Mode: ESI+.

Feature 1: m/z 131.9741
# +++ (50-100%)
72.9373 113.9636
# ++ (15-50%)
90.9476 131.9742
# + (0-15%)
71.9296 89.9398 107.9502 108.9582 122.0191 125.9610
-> Reads as inorganic or metal-containing ion. Eluted at 15.8 min.

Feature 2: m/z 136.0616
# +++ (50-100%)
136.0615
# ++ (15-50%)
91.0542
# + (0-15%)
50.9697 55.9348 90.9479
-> Best ion formula, uncertain: C5H6N5+. Eluted at 16.0 min.

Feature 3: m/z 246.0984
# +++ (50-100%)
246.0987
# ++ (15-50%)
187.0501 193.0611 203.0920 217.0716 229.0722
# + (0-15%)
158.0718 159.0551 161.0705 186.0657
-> [M+H]+ of C11H11N5O2; best candidate, uncertain: N=C1NC(=O)C(=C2CCNC(=O)c3[nH]ccc32)N1. Eluted at 15.2 min.
Peak formulas, by exact mass: 246.0987: precursor; 229.0722: C11H9N4O2+; 217.0716: C10H9N4O2+; 203.0920: C10H11N4O+; 187.0501: C10H7N2O2+; 186.0657: C10H8N3O+; 161.0705: C9H9N2O+; 159.0551: C9H7N2O+; 158.0718: C9H8N3+
Ranked candidates for C11H11N5O2 [M+H]+: N=C1NC(=O)C(=C2CCNC(=O)c3[nH]ccc32)N1: 0.59; NC1=NC(=C2CNC(=O)c3[nH]ccc3C2)C(=O)N1: 0.06; other: 0.35

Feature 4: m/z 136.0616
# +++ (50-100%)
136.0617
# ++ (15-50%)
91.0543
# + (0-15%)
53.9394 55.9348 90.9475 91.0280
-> Best ion formula, uncertain: C5H6N5+. The call may need more than this one scan. Eluted at 15.5 min.

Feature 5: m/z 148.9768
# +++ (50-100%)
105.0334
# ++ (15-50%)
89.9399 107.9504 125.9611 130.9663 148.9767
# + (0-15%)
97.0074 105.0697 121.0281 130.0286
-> Probably not a sample metabolite as such: iron adduct ion, FeC2H7NO3+. Eluted at 15.9 min.

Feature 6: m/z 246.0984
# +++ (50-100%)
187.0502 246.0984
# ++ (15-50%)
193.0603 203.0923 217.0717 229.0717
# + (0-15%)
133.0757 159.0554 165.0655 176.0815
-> [M+H]+ of C11H11N5O2; best candidate, uncertain: N=C1NC(=O)C(=C2CCNC(=O)c3[nH]ccc32)N1. Eluted at 14.7 min.
Peak formulas, by exact mass: 246.0984: precursor; 229.0717: C11H9N4O2+; 217.0717: C10H9N4O2+; 203.0923: C10H11N4O+; 193.0603: C7H7N5O2+•; 187.0502: C10H7N2O2+; 176.0815: C9H10N3O+; 165.0655: C8H9N2O2+; 159.0554: C9H7N2O+; 133.0757: C8H9N2+
Ranked candidates for C11H11N5O2 [M+H]+: N=C1NC(=O)C(=C2CCNC(=O)c3[nH]ccc32)N1: 0.59; NC1=NC(=C2CNC(=O)c3[nH]ccc3C2)C(=O)N1: 0.06; other: 0.35

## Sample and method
Acquired on: Q Exactive
Method: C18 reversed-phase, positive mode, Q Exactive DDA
Run type: blank
Title: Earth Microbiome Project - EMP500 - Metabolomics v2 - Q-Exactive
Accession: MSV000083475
